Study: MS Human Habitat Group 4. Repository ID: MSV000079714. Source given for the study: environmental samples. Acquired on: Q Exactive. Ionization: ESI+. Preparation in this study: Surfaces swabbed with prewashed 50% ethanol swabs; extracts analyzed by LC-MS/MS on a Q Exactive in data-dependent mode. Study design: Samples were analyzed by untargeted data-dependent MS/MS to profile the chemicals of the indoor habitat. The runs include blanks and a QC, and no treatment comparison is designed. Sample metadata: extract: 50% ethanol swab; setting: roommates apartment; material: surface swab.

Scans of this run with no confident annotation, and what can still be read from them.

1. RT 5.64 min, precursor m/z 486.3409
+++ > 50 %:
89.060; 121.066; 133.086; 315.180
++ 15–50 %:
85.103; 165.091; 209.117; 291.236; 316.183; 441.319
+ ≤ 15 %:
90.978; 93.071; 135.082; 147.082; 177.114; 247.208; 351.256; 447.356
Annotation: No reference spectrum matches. No confident formula. Fragments with one fitting formula: 93.071 C7H9+, 89.060 C4H9O2+.

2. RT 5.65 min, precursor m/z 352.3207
+++ > 50 %:
81.070 [C6H9+]; 95.086 [C7H11+]; 335.294 [C22H39O2+ (NH3 lost)]
++ 15–50 %:
83.086 [C6H11+]; 97.102 [C7H13+]; 109.101 [C8H13+]; 121.101 [C9H13+]; 123.117 [C9H15+]; 336.297; 352.321 [C22H42NO2+ precursor]
+ ≤ 15 %:
79.055 [C6H7+]; 93.070 [C7H9+]; 107.086 [C8H11+]; 111.118; 135.117 [C10H15+]; 137.132 [C10H17+]; 149.132 [C11H17+]; 317.284 [C22H37O+ (H2O + NH3 lost)]
Annotation: Tentatively the lipid FA 22:3 (C22H38O2, [M+NH4]+). Confidence 0.55.

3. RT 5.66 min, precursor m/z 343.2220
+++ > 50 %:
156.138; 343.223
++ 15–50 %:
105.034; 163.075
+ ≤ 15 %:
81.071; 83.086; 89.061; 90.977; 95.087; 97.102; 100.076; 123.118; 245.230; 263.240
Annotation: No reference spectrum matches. Tentative formulas, best first: C17H31N2O5+ (score 0.44, explains 64%). Fragments with one fitting formula: 123.118 C9H15+, 100.076 C5H10NO+.

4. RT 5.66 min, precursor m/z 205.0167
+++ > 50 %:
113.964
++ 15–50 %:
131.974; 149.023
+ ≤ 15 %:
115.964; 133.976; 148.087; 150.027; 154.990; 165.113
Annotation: Probably not a sample metabolite as such: iron adduct ion, FeC7H9N4+. Confidence 0.77.

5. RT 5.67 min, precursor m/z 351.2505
+++ > 50 %:
351.250 [C19H36NaO4+ precursor]
++ 15–50 %:
81.070 [C6H9+]; 89.060; 95.086 [C7H11+]; 109.101 [C8H13+]; 151.096 [C6H15O4+]; 305.245 [C18H34NaO2+ (CH2O2 lost)]; 335.294
+ ≤ 15 %:
83.086 [C6H11+]; 97.102 [C7H13+]; 121.101 [C9H13+]; 123.117 [C9H15+]; 135.118; 137.132 [C10H17+]; 149.132 [C11H17+]; 306.248; 317.283; 336.298
Annotation: C19H36NaO4+; most likely C19H36O4 as [M+Na]+. No structure assigned. Confidence 0.85.

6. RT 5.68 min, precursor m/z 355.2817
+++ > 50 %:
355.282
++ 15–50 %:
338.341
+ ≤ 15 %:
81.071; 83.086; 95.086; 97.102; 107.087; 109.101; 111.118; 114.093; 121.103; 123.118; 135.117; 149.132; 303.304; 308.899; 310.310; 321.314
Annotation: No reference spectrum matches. No confident formula. Fragments with one fitting formula: 149.132 C11H17+, 135.117 C10H15+, 109.101 C8H13+, 97.102 C7H13+, 95.086 C7H11+, 83.086 C6H11+.

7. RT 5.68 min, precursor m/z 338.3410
+++ > 50 %:
83.086 [C6H11+]; 95.086 [C7H11+]; 97.103; 338.341 [C22H44NO+ precursor]
++ 15–50 %:
81.070 [C6H9+]; 85.102 [C6H13+]; 97.065 [C6H9O+]; 107.086 [C8H11+]; 109.101 [C8H13+]; 111.081 [C7H11O+]; 111.117 [C8H15+]; 114.091 [C6H12NO+]; 121.103; 123.118; 135.118; 149.134; 303.303; 321.320
Annotation: Composition C22H44NO+; not identified further. Confidence 1.00.

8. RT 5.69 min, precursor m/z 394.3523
+++ > 50 %:
89.060; 133.086; 195.122 [C8H19O5+ (C13H29N lost)]
++ 15–50 %:
85.102 [C6H13+]; 349.233; 377.325 [C21H45O5+ (NH3 lost)]
+ ≤ 15 %:
107.072; 151.098; 177.113; 303.234; 335.171; 337.187; 350.244; 353.182; 355.191; 371.188; 378.336; 394.351 [C21H48NO5+ precursor]
Annotation: [M+NH4]+ of C21H44O5; a weak lead is 2-[2-[2-(2-tridecoxyethoxy)ethoxy]ethoxy]ethanol, CCCCCCCCCCCCCOCCOCCOCCOCCO or something close to it. Confidence 0.59.
Structure candidates for C21H44O5 [M+NH4]+, most likely first: 2-[2-[2-(2-tridecoxyethoxy)ethoxy]ethoxy]ethanol, CCCCCCCCCCCCCOCCOCCOCCOCCO (59%) | something else (41%)

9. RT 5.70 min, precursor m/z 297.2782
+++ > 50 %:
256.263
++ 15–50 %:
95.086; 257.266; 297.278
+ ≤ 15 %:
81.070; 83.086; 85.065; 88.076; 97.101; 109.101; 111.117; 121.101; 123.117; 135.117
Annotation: C19H37O2+; most likely C19H36O2 as [M+H]+. No structure assigned. Much of the strong signal is not assigned to this ion.

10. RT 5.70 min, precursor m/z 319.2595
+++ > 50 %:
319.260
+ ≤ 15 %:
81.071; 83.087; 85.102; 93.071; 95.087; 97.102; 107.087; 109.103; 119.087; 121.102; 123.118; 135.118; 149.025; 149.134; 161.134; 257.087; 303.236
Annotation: Best ion formula, uncertain: C19H36NaO2+.

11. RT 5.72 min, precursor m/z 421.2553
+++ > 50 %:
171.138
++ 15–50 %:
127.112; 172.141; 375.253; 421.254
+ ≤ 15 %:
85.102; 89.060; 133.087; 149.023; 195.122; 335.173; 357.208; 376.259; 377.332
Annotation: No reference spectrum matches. No confident formula. Fragments with one fitting formula: 133.087 C6H13O3+, 89.060 C4H9O2+.

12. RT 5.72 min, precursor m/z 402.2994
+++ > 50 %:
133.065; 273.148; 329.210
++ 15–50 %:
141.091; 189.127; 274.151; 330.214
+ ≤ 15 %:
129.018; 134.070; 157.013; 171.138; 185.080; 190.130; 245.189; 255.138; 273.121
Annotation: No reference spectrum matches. Tentative formulas, best first: C25H40NO3+ (score 0.87, explains 55%). Top candidate: [M+H]+ of C25H39NO3. Assuming C25H40NO3+: fragment formulas: 329.210 C21H29O3+, 273.148 C17H21O3+, 189.127 C13H17O+, 171.138 C10H19O2+, 141.091 C8H13O2+, 133.065 C9H9O+.

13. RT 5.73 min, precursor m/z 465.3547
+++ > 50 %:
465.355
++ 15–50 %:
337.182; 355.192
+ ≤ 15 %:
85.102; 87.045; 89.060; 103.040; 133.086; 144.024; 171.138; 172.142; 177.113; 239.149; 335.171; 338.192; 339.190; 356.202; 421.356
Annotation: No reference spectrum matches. No confident formula. Fragments with one fitting formula: 103.040 C4H7O3+, 89.060 C4H9O2+, 87.045 C4H7O2+, 85.102 C6H13+.

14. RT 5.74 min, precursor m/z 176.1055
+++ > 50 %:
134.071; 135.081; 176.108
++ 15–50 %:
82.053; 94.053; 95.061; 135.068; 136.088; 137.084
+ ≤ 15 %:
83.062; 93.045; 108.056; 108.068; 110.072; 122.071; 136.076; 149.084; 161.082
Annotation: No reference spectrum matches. No confident formula. Fragments with one fitting formula: 134.071 C7H8N3+, 122.071 C6H8N3+, 110.072 C5H8N3+.

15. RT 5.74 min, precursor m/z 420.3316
+++ > 50 %:
171.138 [C10H19O2+]
+ ≤ 15 %:
89.060; 149.023; 156.140; 172.141; 195.123 [C8H19O5+]; 357.207; 375.257
Annotation: C22H46NO6+; most likely C22H42O6 as [M+NH4]+. No structure assigned. Confidence 0.86.
Structure candidates for C22H42O6 [M+NH4]+, most likely first: 2-[2-(2-octanoyloxyethoxy)ethoxy]ethyl octanoate, CCCCCCCC(=O)OCCOCCOCCOC(=O)CCCCCCC (18%) | Triethylene glycol bis(2-ethylhexanoate), CCCCC(CC)C(=O)OCCOCCOCCOC(=O)C(CC)CCCC (5%) | Span 40, CCCCCCCCCCCCCCCC(=O)OCC(O)C1OCC(O)C1O (4%) | something else (73%)

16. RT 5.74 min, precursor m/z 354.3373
+++ > 50 %:
310.310 [C20H40NO+ (C2H4O lost)]
++ 15–50 %:
81.070 [C6H9+]; 83.086 [C6H11+]; 95.086 [C7H11+]; 97.102 [C7H13+]; 109.101 [C8H13+]; 111.118; 308.900
+ ≤ 15 %:
85.103; 93.038; 95.017; 121.103; 123.119; 135.118; 309.904; 319.304; 338.347; 354.341 [C22H44NO2+ precursor]
Annotation: Best ion formula, uncertain: C22H44NO2+. This scan alone may not settle the call. Confidence 0.90.

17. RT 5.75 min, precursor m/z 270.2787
+++ > 50 %:
270.279 [C17H36NO+ precursor]
++ 15–50 %:
158.154 [C9H20NO+ (C8H16 lost)]
+ ≤ 15 %:
81.071; 83.087; 90.056; 95.087; 97.102; 102.093; 109.102 [C8H13+ (C9H23NO lost)]; 111.082; 157.103; 159.157; 169.103; 187.114; 228.154; 240.232 [C15H30NO+ (C2H6 lost)]; 253.199; 257.190
Annotation: C17H36NO+; most likely C17H35NO as [M+H]+. No structure assigned. Confidence 0.87.
Structure candidates for C17H35NO [M+H]+, most likely first: N-octylnonanamide, CCCCCCCCNC(=O)CCCCCCCC (27%) | 7-methyl-N-octyloctanamide, CCCCCCCCNC(=O)CCCCCC(C)C (4%) | something else (69%)

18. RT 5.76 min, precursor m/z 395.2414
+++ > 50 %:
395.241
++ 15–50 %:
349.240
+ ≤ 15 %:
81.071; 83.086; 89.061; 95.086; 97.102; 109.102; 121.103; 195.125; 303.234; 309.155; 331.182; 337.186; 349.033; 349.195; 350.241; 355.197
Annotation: Best ion formula, uncertain: C20H36NaO6+. This scan alone may not settle the call.

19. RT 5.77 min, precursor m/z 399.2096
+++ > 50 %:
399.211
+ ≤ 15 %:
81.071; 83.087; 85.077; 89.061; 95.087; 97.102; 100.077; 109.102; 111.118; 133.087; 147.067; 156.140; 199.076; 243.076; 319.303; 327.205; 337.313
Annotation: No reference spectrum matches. No confident formula. Fragments with one fitting formula: 111.118 C8H15+, 97.102 C7H13+, 85.077 C4H9N2+, 81.071 C6H9+.

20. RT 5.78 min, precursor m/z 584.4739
+++ > 50 %:
89.060 [C4H9O2+]; 133.086 [C6H13O3+]
++ 15–50 %:
85.102 [C6H13+]; 371.234
+ ≤ 15 %:
83.087 [C6H11+]; 85.077; 177.114; 439.324; 568.456
Annotation: [M+NH4]+ of C30H62O9; a weak lead is CCCCCCCCOCCOCCOCCOCCOCCOCCOCCOCCOCCCCCC or something close to it. This scan alone may not settle the call. Confidence 0.51.

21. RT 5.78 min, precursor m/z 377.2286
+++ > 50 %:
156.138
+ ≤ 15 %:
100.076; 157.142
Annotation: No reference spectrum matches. Tentative formulas, best first: C17H33N2O7+ (score 0.17, explains 84%). Fragments with one fitting formula: 100.076 C5H10NO+.

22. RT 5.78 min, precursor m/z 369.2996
+++ > 50 %:
333.278 [C22H37O2+ (2 H2O lost)]; 351.289 [C22H39O3+ (H2O lost)]; 369.299 [C22H41O4+ precursor]
++ 15–50 %:
81.070 [C6H9+]; 83.086 [C6H11+]; 85.076; 86.060; 91.058; 95.086 [C7H11+]; 97.103; 109.101 [C8H13+]; 285.010; 287.273 [C21H35+ (CH6O4 lost)]; 305.284 [C21H37O+ (CH2O2 + H2O lost)]; 334.281; 352.292; 355.069
+ ≤ 15 %:
123.118
Annotation: C22H41O4+; most likely C22H40O4 as [M+H]+. No structure assigned. Confidence 0.87.

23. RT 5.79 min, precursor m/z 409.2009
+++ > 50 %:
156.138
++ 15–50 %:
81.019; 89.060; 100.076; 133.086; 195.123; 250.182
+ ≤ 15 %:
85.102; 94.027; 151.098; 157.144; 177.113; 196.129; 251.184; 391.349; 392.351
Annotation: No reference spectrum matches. No confident formula. Fragments with one fitting formula: 100.076 C5H10NO+, 89.060 C4H9O2+.

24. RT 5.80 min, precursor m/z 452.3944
+++ > 50 %:
89.060; 133.086
++ 15–50 %:
85.102 [C6H13+]; 177.112; 239.149 [C10H23O6+]; 435.368 [C24H51O6+ (NH3 lost)]
+ ≤ 15 %:
85.077; 97.102 [C7H13+]; 134.090; 149.025; 156.140; 365.213; 413.272; 436.379
Annotation: [M+NH4]+ of C24H50O6; a weak lead is CCCCCCCCCCCCCCOCCOCCOCCOCCOCCO or something close to it. Confidence 0.55.
Structure candidates for C24H50O6 [M+NH4]+, most likely first: CCCCCCCCCCCCCCOCCOCCOCCOCCOCCO (55%) | something else (45%)

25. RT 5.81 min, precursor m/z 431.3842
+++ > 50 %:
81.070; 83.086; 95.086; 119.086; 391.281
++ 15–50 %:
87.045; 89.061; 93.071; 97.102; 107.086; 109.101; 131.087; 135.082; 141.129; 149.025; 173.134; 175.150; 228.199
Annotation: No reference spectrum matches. No confident formula. Fragments with one fitting formula: 173.134 C13H17+, 119.086 C9H11+, 109.101 C8H13+, 107.086 C8H11+, 95.086 C7H11+, 83.086 C6H11+, 81.070 C6H9+.
